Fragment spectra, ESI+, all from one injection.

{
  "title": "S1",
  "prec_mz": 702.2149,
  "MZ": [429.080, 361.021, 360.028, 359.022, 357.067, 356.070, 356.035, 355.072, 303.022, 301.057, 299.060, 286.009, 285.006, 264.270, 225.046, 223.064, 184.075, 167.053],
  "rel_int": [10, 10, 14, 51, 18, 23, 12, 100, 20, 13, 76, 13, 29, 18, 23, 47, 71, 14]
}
Reads as siloxane background ion. RT 513 s.

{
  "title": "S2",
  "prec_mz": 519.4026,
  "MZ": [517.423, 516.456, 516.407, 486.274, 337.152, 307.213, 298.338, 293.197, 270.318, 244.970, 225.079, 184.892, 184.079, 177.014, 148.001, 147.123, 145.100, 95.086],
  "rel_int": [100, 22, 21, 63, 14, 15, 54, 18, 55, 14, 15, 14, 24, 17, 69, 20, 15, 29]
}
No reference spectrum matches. No formula scored well. Low-mass fragments fit 147.123 C5H15N4O+, 95.086 C7H11+. RT 515 s.

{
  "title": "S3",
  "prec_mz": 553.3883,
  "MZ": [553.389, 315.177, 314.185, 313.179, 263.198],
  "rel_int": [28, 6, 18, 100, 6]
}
Ion C30H58NaO5S+, likely [M+Na]+ of C30H58O5S; structure open. RT 529 s.
Fragment ions: 313.179 C15H30NaO3S+; 553.389 C30H58NaO5S+ precursor
Ranked candidates for C30H58O5S [M+Na]+: 0.37 Didodecyl 3,3'-sulphinylbispropionate, CCCCCCCCCCCCOC(=O)CC[S+]([O-])CCC(=O)OCCCCCCCCCCCC; 0.63 other

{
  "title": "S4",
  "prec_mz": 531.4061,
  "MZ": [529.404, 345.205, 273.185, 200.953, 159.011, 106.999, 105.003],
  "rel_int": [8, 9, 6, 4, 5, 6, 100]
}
Ion formula C30H59O5S+; adduct and structure open. Some main peaks are unassigned, so the spectrum may be mixed. RT 531 s.

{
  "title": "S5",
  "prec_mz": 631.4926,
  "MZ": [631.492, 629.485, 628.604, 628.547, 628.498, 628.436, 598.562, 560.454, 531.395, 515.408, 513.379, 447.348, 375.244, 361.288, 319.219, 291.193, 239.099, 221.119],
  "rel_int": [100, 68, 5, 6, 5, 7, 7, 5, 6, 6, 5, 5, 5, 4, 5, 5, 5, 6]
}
Best ion formula, uncertain: C39H67O6+. This scan alone may not settle the call. RT 538 s.

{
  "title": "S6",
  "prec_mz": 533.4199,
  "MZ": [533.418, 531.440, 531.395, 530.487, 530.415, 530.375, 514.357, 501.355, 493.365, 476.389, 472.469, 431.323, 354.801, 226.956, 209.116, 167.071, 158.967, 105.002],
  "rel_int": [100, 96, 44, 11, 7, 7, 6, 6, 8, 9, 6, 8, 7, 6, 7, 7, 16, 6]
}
Best ion formula, uncertain: C31H58NaO5+. This scan alone may not settle the call. RT 539 s.

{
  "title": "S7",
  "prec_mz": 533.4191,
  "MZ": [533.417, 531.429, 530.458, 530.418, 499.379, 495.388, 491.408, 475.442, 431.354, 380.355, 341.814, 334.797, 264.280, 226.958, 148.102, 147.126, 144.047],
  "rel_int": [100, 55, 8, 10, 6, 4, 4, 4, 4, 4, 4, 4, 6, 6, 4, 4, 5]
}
Best ion formula, uncertain: C31H58NaO5+. This scan alone may not settle the call. RT 544 s.

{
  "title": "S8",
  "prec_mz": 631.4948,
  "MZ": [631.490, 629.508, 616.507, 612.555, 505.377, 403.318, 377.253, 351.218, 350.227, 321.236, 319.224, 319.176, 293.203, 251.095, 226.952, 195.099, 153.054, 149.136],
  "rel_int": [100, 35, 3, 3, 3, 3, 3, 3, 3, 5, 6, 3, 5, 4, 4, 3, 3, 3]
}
Best ion formula, uncertain: C37H68NaO6+. This scan alone may not settle the call. RT 552 s.

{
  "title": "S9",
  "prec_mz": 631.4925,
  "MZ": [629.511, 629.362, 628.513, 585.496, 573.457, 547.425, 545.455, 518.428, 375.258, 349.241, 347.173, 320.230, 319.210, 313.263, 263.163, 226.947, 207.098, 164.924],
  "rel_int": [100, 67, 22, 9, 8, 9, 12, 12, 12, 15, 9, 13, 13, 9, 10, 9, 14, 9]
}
Ion formula C37H68NaO6+; adduct and structure open. This scan alone may not settle the call. RT 554 s.

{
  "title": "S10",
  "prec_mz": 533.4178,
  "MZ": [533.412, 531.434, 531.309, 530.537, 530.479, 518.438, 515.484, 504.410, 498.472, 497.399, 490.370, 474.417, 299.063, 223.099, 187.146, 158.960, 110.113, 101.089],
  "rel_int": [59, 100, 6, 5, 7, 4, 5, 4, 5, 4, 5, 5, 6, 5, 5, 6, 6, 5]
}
Best ion formula, uncertain: C31H58NaO5+. This scan alone may not settle the call. Some main peaks are unassigned, so the spectrum may be mixed. RT 555 s.

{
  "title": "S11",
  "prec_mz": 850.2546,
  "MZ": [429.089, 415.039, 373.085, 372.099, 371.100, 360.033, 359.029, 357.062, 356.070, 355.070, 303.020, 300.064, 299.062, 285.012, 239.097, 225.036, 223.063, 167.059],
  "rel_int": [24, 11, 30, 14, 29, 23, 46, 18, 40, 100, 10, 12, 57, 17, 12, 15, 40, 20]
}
Reads as siloxane background ion. RT 558 s.

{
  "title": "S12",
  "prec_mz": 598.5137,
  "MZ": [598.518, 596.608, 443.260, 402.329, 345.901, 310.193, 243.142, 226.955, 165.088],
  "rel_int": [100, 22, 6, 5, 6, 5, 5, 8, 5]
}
Reads as inorganic or metal-containing ion. This scan alone may not settle the call. RT 566 s.

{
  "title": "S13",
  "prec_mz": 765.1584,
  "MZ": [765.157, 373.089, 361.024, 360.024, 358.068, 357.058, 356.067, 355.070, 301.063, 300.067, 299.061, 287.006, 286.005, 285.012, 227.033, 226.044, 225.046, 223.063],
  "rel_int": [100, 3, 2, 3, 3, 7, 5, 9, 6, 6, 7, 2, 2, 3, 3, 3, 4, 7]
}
Reads as siloxane background ion. This scan alone may not settle the call. RT 570 s.

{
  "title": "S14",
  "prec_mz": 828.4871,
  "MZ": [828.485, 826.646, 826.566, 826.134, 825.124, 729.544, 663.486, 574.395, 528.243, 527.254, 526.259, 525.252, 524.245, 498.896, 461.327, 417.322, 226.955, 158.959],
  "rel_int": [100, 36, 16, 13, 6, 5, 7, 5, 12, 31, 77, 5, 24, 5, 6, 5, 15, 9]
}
Best ion formula, uncertain: C43H77KNNaO8P+. Another ion of the same compound would help confirm this. RT 572 s.

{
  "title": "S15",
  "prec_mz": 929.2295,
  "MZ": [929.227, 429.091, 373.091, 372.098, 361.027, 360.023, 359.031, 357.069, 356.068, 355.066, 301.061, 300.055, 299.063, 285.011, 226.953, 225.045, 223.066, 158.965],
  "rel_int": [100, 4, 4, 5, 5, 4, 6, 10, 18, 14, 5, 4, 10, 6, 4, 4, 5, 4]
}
Reads as siloxane background ion. RT 578 s.

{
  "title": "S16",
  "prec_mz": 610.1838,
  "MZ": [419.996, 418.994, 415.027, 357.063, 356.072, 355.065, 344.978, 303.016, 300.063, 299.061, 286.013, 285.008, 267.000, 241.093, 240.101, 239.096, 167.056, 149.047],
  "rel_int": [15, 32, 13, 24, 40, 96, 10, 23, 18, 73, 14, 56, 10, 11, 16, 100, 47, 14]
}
Reads as siloxane background ion. This scan alone may not settle the call. RT 582 s.

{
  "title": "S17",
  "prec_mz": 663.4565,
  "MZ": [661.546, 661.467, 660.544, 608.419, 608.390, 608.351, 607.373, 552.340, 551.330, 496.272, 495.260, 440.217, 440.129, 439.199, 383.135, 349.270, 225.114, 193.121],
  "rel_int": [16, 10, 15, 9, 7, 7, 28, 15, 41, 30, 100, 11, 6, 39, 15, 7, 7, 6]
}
Best ion formula, uncertain: C42H64O4P+. Some main peaks are unassigned, so the spectrum may be mixed. RT 588 s.

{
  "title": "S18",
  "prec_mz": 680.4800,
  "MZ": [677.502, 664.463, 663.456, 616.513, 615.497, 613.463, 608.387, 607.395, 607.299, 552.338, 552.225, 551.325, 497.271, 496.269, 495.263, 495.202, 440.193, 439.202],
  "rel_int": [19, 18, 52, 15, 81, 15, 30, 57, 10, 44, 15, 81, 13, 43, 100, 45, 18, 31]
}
Best ion formula, uncertain: C42H67NO4P+. Class: Organic phosphoric acids and derivatives. This scan alone may not settle the call. RT 589 s.
Fragment ions: 439.202 C26H32O4P+; 495.263 C30H40O4P+ (C12H27N lost); 551.325 C34H48O4P+ (C8H19N lost); 607.395 C38H56O4P+ (C4H11N lost); 608.387 C37H55NO4P+ (C5H12 lost); 663.456 C42H64O4P+ (NH3 lost)

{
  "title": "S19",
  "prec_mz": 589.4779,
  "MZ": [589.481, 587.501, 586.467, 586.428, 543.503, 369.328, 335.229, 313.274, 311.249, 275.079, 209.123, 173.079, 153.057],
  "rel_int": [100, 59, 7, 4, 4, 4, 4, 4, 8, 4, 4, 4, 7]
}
Ion formula C35H66NaO5+; adduct and structure open. This scan alone may not settle the call. RT 591 s.

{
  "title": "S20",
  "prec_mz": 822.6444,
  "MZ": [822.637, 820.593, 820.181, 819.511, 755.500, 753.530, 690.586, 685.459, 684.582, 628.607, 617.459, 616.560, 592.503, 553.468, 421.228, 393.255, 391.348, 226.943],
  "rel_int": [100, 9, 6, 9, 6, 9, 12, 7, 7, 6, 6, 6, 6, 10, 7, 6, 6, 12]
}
Best ion formula, uncertain: C46H89NNaO9+. This scan alone may not settle the call. RT 606 s.

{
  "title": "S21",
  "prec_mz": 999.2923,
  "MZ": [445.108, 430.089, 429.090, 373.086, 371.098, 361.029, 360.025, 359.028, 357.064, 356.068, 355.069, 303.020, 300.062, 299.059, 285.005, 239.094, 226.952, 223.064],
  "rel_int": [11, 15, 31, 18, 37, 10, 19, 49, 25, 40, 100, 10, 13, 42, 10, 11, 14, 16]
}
Reads as siloxane background ion. RT 608 s.

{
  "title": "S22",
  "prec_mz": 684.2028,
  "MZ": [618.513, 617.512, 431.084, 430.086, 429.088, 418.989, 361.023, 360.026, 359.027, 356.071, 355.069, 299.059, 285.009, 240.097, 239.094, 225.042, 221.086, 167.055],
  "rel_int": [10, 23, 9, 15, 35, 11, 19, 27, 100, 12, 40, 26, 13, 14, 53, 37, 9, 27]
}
Reads as siloxane background ion. RT 611 s.

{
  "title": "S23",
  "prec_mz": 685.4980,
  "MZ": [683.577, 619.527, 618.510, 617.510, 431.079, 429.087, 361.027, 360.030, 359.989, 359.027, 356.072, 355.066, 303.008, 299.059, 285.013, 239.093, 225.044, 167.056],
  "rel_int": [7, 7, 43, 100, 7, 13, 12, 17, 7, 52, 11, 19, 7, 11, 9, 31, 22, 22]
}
Reads as siloxane background ion. This scan alone may not settle the call. RT 619 s.

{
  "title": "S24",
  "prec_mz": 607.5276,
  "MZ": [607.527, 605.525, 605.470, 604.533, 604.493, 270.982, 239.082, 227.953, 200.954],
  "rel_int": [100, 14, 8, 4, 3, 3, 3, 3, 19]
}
Reads as inorganic or metal-containing ion. This scan alone may not settle the call. RT 631 s.

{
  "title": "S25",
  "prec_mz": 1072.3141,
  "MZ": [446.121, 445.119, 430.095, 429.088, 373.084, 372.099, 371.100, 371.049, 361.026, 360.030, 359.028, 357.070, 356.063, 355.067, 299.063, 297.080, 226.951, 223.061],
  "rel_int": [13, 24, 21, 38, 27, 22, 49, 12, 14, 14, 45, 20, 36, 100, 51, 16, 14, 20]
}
Reads as siloxane background ion. RT 643 s.

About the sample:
Source given for the study: animalia
Mass spectrometer: maXis
Preparation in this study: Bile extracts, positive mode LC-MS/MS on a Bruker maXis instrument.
Material: bile
Method: positive mode LC-MS/MS, maXis
Title: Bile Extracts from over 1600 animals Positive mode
